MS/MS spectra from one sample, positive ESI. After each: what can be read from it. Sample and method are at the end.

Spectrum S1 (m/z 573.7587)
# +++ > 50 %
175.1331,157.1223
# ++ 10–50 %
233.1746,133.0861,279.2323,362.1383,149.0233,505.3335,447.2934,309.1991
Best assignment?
No annotation. Retention time: 1980 s.

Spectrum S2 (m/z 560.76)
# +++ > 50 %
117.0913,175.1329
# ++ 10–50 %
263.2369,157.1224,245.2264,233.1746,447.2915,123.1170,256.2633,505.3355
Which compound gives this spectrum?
Low-mass fragments fit 123.1170 C9H15+, 117.0913 C6H13O2+. Retention time: 1980 s.

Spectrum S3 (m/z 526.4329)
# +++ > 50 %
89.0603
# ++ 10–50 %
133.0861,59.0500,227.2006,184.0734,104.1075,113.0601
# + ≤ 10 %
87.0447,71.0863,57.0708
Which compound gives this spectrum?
Low-mass fragments fit 113.0601 C6H9O2+, 104.1075 C5H14NO+, 89.0603 C4H9O2+, 87.0447 C4H7O2+, 71.0863 C5H11+, 59.0500 C3H7O+. Retention time: 1981 s.

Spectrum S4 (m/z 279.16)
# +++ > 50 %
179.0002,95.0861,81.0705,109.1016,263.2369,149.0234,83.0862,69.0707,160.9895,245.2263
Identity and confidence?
Low-mass fragments fit 109.1016 C8H13+, 95.0861 C7H11+, 83.0862 C6H11+, 81.0705 C6H9+, 69.0707 C5H9+. Retention time: 1981 s.

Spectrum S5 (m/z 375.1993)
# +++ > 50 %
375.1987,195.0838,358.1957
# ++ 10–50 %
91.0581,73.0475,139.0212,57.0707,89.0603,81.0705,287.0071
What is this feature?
Low-mass fragments fit 89.0603 C4H9O2+, 81.0705 C6H9+. Retention time: 1979 s.

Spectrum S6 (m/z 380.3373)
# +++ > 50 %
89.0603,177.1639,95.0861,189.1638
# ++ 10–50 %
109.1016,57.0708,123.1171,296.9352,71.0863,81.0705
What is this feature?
Low-mass fragments fit 123.1171 C9H15+, 109.1016 C8H13+, 95.0861 C7H11+, 89.0603 C4H9O2+, 81.0705 C6H9+, 71.0863 C5H11+. Retention time: 1981 s.

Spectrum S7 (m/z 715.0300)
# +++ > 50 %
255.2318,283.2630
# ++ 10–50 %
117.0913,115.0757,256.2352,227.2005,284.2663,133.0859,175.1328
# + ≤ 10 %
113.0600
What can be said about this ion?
Low-mass fragments fit 117.0913 C6H13O2+, 115.0757 C6H11O2+, 113.0600 C6H9O2+. Retention time: 1981 s.

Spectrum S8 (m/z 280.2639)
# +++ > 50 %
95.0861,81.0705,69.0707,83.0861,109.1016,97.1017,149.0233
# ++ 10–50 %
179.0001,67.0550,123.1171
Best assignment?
Low-mass fragments fit 123.1171 C9H15+, 109.1016 C8H13+, 97.1017 C7H13+, 95.0861 C7H11+, 83.0861 C6H11+, 81.0705 C6H9+, 69.0707 C5H9+, 67.0550 C5H7+. Retention time: 1980 s.

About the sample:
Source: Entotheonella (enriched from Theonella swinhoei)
Mass spectrometer: Q Exactive
Preparation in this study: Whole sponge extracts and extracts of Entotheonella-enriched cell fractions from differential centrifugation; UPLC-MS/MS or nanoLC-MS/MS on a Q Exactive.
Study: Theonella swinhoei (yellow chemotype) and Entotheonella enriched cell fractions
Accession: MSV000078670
